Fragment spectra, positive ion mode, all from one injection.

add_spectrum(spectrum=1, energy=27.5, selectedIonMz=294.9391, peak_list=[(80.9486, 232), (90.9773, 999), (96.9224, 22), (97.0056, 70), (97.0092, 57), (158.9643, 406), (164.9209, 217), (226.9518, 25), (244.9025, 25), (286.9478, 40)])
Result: Likely inorganic or metal-containing ion. The spectrum may be mixed. RT 2.4 min.

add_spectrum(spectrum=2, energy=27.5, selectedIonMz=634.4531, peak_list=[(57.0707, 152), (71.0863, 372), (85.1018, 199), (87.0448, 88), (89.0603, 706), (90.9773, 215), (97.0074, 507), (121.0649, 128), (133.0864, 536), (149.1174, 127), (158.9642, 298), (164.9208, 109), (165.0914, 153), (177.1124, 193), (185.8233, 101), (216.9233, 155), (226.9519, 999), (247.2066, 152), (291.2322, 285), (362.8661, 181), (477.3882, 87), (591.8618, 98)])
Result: [M+NH4]+ of C33H60O10, probably Nonoxynol-9, CCCCCCCCCc1ccc(OCCOCCOCCOCCOCCOCCOCCOCCOCCO)cc1. RT 2.4 min.
Peak formulas, by exact mass: 57.0707: C4H9+ | 71.0863: C5H11+ | 85.1018: C6H13+ | 87.0448: C4H7O2+ | 89.0603: C4H9O2+ | 121.0649: C8H9O+ | 133.0864: C6H13O3+ | 149.1174: C7H17O3+ | 165.0914: C10H13O2+ | 177.1124: C8H17O4+ | 247.2066: C17H27O+ | 291.2322: C19H31O2+
Chance of each structure for C33H60O10 [M+NH4]+: Nonoxynol-9, CCCCCCCCCc1ccc(OCCOCCOCCOCCOCCOCCOCCOCCOCCO)cc1 0.80 | CCC(C)CC(C)(CC)c1ccc(OCCOCCOCCOCCOCCOCCOCCOCCOCCO)cc1 0.04 | CCC(C)CCC(CC)c1ccc(OCCOCCOCCOCCOCCOCCOCCOCCOCCO)cc1 0.04 | something else 0.12

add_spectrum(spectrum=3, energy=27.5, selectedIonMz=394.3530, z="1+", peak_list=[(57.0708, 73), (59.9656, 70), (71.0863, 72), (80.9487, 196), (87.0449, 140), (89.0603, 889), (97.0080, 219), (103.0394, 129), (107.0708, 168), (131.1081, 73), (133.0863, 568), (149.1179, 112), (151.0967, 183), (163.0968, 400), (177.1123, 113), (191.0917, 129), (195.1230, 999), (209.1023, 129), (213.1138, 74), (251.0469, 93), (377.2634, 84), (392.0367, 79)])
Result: Best ion formula, uncertain: C21H48NO5+. The spectrum may be mixed. RT 2.4 min.
Peak formulas, by exact mass: 57.0708: C4H9+ | 71.0863: C5H11+ | 87.0449: C4H7O2+ | 103.0394: C4H7O3+ | 107.0708: C4H11O3+ | 149.1179: C7H17O3+ | 151.0967: C6H15O4+ | 163.0968: C7H15O4+ | 195.1230: C8H19O5+
Chance of each structure for C21H44O5 [M+NH4]+: 2-[2-[2-(2-tridecoxyethoxy)ethoxy]ethoxy]ethanol, CCCCCCCCCCCCCOCCOCCOCCOCCO 0.18 | something else 0.82

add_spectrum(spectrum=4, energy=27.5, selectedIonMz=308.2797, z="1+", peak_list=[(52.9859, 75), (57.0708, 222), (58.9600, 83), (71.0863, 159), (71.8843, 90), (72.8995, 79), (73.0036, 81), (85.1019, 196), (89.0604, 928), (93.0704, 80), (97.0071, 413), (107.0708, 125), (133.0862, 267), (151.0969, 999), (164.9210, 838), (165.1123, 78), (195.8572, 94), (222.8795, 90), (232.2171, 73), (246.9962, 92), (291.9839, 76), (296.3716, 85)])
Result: Tentatively 2-[2-(2-decoxyethoxy)ethoxy]ethanol, CCCCCCCCCCOCCOCCOCCO or a related isomer (C16H34O4, [M+NH4]+). Class: Organooxygen compounds. RT 2.4 min.
Peak formulas, by exact mass: 57.0708: C4H9+ | 71.0863: C5H11+ | 85.1019: C6H13+ | 93.0704: C7H9+ | 107.0708: C4H11O3+ | 151.0969: C6H15O4+ | 165.1123: C7H17O4+
Chance of each structure for C16H34O4 [M+NH4]+: 2-[2-(2-decoxyethoxy)ethoxy]ethanol, CCCCCCCCCCOCCOCCOCCO 0.39 | 2-[2-(2-decan-2-yloxyethoxy)ethoxy]ethanol, CCCCCCCCC(C)OCCOCCOCCO 0.18 | something else 0.43

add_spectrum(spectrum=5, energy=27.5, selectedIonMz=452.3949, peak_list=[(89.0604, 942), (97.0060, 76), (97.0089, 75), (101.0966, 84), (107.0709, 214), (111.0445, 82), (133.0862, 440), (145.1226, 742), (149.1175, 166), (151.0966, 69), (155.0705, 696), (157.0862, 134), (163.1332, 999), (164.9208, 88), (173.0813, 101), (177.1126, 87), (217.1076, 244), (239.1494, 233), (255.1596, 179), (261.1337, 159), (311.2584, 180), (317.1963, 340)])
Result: C24H54NO6+; most likely C24H50O6 as [M+NH4]+. No structure assigned. The spectrum may be mixed. RT 2.4 min.
Peak formulas, by exact mass: 101.0966: C6H13O+ | 107.0709: C4H11O3+ | 111.0445: C6H7O2+ | 145.1226: C8H17O2+ | 149.1175: C7H17O3+ | 151.0966: C6H15O4+ | 155.0705: C8H11O3+ | 157.0862: C8H13O3+ | 163.1332: C8H19O3+ | 173.0813: C8H13O4+ | 239.1494: C10H23O6+
Chance of each structure for C24H50O6 [M+NH4]+: CCCCCCCCCCCCCCOCCOCCOCCOCCOCCO 0.19 | CCCCCCCCCCOCCOCCOCCOCCOCCOCCCC 0.09 | something else 0.72

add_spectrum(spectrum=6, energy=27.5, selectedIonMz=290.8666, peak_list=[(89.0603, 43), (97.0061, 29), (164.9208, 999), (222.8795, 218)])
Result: Likely inorganic or metal-containing ion. RT 2.4 min.

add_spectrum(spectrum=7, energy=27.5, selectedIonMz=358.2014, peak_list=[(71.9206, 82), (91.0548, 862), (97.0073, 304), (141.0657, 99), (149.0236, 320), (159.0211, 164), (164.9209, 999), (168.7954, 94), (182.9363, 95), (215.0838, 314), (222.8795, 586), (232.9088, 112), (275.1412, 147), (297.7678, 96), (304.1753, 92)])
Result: Composition C21H28NO4+; not identified further. This scan alone may not settle the call. Some main peaks are unassigned, so the spectrum may be mixed. RT 2.4 min.

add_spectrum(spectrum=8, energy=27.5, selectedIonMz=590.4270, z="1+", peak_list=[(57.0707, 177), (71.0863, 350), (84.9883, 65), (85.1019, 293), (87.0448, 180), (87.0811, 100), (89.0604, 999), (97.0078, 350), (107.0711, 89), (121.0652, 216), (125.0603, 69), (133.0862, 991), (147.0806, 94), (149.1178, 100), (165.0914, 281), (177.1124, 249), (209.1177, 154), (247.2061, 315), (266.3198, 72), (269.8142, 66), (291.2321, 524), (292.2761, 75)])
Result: Tentatively CCCCCCCCCc1ccc(OCCOCCOCCOCCOCCOCCOCCOCCO)cc1 or a related isomer (C31H56O9, [M+NH4]+). Class: Phenol ethers. RT 2.4 min.
Peak formulas, by exact mass: 57.0707: C4H9+ | 71.0863: C5H11+ | 85.1019: C6H13+ | 87.0448: C4H7O2+ | 87.0811: C5H11O+ | 107.0711: C4H11O3+ | 121.0652: C8H9O+ | 125.0603: C7H9O2+ | 147.0806: C10H11O+ | 149.1178: C7H17O3+ | 165.0914: C10H13O2+ | 209.1177: C12H17O3+ | 247.2061: C17H27O+ | 291.2321: C19H31O2+
Chance of each structure for C31H56O9 [M+NH4]+: CCCCCCCCCc1ccc(OCCOCCOCCOCCOCCOCCOCCOCCO)cc1 0.42 | CCCCCCC(C)(C)c1ccc(OCCOCCOCCOCCOCCOCCOCCOCCO)cc1 0.07 | CCC(C)CCC(CC)c1ccc(OCCOCCOCCOCCOCCOCCOCCOCCO)cc1 0.03 | something else 0.48

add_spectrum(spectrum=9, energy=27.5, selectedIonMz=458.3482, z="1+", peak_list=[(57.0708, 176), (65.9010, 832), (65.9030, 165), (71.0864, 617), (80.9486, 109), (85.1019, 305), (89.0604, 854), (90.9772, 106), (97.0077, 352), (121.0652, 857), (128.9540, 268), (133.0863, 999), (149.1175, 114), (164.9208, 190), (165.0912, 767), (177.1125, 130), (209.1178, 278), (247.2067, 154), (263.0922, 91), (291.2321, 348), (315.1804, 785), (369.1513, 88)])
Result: Tentatively CCCCCCCCCc1ccc(OCCOCCOCCOCCOCCO)cc1 or a related isomer (C25H44O6, [M+NH4]+). RT 2.4 min.
Peak formulas, by exact mass: 57.0708: C4H9+ | 71.0864: C5H11+ | 85.1019: C6H13+ | 121.0652: C8H9O+ | 149.1175: C7H17O3+ | 165.0912: C10H13O2+ | 209.1178: C12H17O3+ | 247.2067: C17H27O+ | 315.1804: C16H27O6+
Chance of each structure for C25H44O6 [M+NH4]+: CCCCCCCCCc1ccc(OCCOCCOCCOCCOCCO)cc1 0.17 | CCCCCCC(C)(C)c1ccc(OCCOCCOCCOCCOCCO)cc1 0.13 | something else 0.70

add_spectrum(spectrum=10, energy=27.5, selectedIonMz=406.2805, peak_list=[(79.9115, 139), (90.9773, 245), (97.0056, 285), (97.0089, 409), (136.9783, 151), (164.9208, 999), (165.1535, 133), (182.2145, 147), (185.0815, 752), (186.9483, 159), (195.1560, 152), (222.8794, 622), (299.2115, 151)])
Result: Best ion formula, uncertain: C20H40NO7+. This scan alone may not settle the call. Some main peaks are unassigned, so the spectrum may be mixed. RT 2.4 min.

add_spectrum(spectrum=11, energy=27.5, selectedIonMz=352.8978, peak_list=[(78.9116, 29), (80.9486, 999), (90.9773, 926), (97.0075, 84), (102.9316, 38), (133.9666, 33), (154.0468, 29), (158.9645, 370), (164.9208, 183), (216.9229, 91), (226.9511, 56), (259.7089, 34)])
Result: Likely inorganic or metal-containing ion. RT 2.4 min.

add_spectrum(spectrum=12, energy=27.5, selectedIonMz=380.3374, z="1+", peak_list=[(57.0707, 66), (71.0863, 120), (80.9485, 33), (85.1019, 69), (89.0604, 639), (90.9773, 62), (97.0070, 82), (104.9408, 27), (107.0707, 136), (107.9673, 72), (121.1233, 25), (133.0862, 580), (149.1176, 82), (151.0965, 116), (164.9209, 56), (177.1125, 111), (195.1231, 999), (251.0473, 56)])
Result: Tentatively 3,6,9,12-Tetraoxatetracosan-1-ol, CCCCCCCCCCCCOCCOCCOCCOCCO or a related isomer (C20H42O5, [M+NH4]+). RT 2.5 min.
Peak formulas, by exact mass: 57.0707: C4H9+ | 71.0863: C5H11+ | 85.1019: C6H13+ | 107.0707: C4H11O3+ | 149.1176: C7H17O3+ | 151.0965: C6H15O4+ | 195.1231: C8H19O5+
Chance of each structure for C20H42O5 [M+NH4]+: 3,6,9,12-Tetraoxatetracosan-1-ol, CCCCCCCCCCCCOCCOCCOCCOCCO 0.68 | 2-[2-[2-(2-dodecan-2-yloxyethoxy)ethoxy]ethoxy]ethanol, CCCCCCCCCCC(C)OCCOCCOCCOCCO 0.09 | 2-[2-[2-(2-dodecan-3-yloxyethoxy)ethoxy]ethoxy]ethanol, CCCCCCCCCC(CC)OCCOCCOCCOCCO 0.06 | something else 0.17

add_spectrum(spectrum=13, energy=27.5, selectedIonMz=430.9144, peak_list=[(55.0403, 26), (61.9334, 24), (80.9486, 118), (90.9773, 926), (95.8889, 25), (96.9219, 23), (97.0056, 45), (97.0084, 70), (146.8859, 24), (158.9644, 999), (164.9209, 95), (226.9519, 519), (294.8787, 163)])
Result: Reads as salt cluster ion (C6H6O12Na7+). RT 2.5 min.

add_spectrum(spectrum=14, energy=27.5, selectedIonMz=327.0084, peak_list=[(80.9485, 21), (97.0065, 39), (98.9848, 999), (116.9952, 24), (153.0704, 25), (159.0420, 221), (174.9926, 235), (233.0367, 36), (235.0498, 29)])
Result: Best ion formula, uncertain: C9H19Cl3O4P+. RT 2.5 min.

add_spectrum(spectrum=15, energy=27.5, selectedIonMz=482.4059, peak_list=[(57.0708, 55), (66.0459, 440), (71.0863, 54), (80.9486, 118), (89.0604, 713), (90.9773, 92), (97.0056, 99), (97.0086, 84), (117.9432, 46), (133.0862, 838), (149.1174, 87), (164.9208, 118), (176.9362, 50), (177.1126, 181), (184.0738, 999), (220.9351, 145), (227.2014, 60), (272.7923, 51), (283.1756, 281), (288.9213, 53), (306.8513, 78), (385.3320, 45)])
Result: Fragments with one fitting formula: 149.1174 C7H17O3+, 133.0862 C6H13O3+. RT 2.5 min.

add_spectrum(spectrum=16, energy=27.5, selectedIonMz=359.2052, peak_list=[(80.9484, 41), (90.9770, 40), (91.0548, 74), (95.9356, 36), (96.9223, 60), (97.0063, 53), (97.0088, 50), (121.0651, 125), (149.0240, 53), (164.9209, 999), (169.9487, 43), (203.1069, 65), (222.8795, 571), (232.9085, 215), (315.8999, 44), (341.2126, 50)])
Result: Composition C21H28NO4+; not identified further. What was isolated is the M+1 isotope of that ion. The spectrum may be mixed. RT 2.5 min.

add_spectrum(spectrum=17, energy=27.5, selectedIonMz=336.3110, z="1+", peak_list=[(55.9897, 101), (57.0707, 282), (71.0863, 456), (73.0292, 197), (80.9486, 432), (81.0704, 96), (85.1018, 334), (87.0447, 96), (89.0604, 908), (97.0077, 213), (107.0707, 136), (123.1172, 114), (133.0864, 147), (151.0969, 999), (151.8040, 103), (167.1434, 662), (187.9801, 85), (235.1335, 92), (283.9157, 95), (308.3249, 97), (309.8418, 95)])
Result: Tentatively Triethylene Glycol Monododecyl Ether, CCCCCCCCCCCCOCCOCCOCCO or a related isomer (C18H38O4, [M+NH4]+). RT 2.5 min.
Peak formulas, by exact mass: 57.0707: C4H9+ | 71.0863: C5H11+ | 73.0292: C3H5O2+ | 81.0704: C6H9+ | 85.1018: C6H13+ | 87.0447: C4H7O2+ | 107.0707: C4H11O3+ | 123.1172: C9H15+ | 151.0969: C6H15O4+ | 167.1434: C11H19O+
Chance of each structure for C18H38O4 [M+NH4]+: Triethylene Glycol Monododecyl Ether, CCCCCCCCCCCCOCCOCCOCCO 0.68 | something else 0.32

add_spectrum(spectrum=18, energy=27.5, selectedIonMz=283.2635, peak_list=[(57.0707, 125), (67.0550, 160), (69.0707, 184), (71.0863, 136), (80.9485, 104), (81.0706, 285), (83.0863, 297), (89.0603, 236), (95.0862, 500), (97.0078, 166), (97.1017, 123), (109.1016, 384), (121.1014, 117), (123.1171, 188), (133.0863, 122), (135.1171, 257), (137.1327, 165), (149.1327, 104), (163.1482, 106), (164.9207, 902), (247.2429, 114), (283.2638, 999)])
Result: C18H35O2+; most likely C18H34O2 as [M+H]+. No structure assigned. The spectrum may be mixed. RT 2.5 min.
Peak formulas, by exact mass: 57.0707: C4H9+ | 67.0550: C5H7+ | 69.0707: C5H9+ | 71.0863: C5H11+ | 81.0706: C6H9+ | 83.0863: C6H11+ | 95.0862: C7H11+ | 97.1017: C7H13+ | 109.1016: C8H13+ | 121.1014: C9H13+ | 123.1171: C9H15+ | 135.1171: C10H15+ | 137.1327: C10H17+ | 149.1327: C11H17+ | 247.2429: C18H31+ | 283.2638: C18H35O2+ (precursor)

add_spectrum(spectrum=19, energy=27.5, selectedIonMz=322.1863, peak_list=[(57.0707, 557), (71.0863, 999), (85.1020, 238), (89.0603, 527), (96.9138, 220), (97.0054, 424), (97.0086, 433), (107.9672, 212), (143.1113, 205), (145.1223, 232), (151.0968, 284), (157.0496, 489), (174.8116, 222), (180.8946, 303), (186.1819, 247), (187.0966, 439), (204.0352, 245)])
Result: Best ion formula, uncertain: C14H28NO7+. The call may need more than this one scan. RT 2.5 min.
Peak formulas, by exact mass: 57.0707: C4H9+ | 71.0863: C5H11+ | 85.1020: C6H13+ | 89.0603: C4H9O2+ | 145.1223: C8H17O2+ | 151.0968: C6H15O4+ | 157.0496: C7H9O4+ | 187.0966: C9H15O4+

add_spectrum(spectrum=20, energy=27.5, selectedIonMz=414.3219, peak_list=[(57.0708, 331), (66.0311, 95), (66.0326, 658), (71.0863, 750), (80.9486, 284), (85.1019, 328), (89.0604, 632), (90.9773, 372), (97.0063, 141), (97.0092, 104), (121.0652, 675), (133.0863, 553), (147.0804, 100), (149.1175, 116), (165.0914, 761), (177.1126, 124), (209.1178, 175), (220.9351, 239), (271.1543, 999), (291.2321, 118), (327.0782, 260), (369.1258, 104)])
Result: Tentatively nonoxynol 4, CCCCCCCCCc1ccc(OCCOCCOCCOCCO)cc1 or a related isomer (C23H40O5, [M+NH4]+). RT 2.5 min.
Peak formulas, by exact mass: 57.0708: C4H9+ | 71.0863: C5H11+ | 85.1019: C6H13+ | 121.0652: C8H9O+ | 147.0804: C10H11O+ | 149.1175: C7H17O3+ | 165.0914: C10H13O2+ | 209.1178: C12H17O3+ | 271.1543: C14H23O5+
Chance of each structure for C23H40O5 [M+NH4]+: CCCCCCC(C)(C)c1ccc(OCCOCCOCCOCCO)cc1 0.30 | nonoxynol 4, CCCCCCCCCc1ccc(OCCOCCOCCOCCO)cc1 0.19 | something else 0.51

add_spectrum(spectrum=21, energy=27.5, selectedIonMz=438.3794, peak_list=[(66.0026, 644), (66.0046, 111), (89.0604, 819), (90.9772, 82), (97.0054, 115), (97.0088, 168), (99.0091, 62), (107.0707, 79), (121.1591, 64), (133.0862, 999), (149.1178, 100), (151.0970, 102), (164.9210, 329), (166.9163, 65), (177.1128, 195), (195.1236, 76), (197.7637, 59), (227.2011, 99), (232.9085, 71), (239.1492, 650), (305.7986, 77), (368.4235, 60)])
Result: C23H52NO6+; most likely C23H48O6 as [M+NH4]+. No structure assigned. RT 2.5 min.
Peak formulas, by exact mass: 107.0707: C4H11O3+ | 149.1178: C7H17O3+ | 151.0970: C6H15O4+ | 195.1236: C8H19O5+ | 227.2011: C14H27O2+ | 239.1492: C10H23O6+
Chance of each structure for C23H48O6 [M+NH4]+: 2-[2-[2-[2-(2-tridecoxyethoxy)ethoxy]ethoxy]ethoxy]ethanol, CCCCCCCCCCCCCOCCOCCOCCOCCOCCO 0.15 | CCCCCCCCCCCC(C)OCCOCCOCCOCCOCCO (in silico) 0.08 | something else 0.77

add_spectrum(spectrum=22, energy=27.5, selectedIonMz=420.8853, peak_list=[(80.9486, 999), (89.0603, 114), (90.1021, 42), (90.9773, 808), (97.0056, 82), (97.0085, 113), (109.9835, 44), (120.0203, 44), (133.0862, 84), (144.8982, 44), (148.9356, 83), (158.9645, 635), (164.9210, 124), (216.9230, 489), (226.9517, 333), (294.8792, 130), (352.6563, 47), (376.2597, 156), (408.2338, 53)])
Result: Likely inorganic or metal-containing ion. RT 2.5 min.

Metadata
Organism: Homo sapiens
Mass spectrometer: Thermo Q Exactive Orbitrap
Method: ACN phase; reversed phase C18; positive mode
Strain: TERT-hWA
Material: Adipocyte spheroids
Treatment: adipogenic differentiation cocktail
Extract: ACN phase
Time: day 6
Data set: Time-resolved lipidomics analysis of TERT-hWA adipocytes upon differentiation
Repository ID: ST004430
